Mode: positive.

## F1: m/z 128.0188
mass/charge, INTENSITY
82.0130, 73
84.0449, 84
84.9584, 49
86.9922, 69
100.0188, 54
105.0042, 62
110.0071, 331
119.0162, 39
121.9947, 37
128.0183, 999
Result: Losses from the precursor: H2O to 110.0071, CH2O2 to 82.0130. Retention 0.3 min.

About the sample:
Organism or sample type: Citrus sinensis
Mass spectrometer: maXis 4G
Preparation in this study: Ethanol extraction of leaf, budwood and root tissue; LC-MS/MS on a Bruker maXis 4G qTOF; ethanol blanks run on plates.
Extract: ethanol
Material: Roots
Strain: Hamlin scion
Data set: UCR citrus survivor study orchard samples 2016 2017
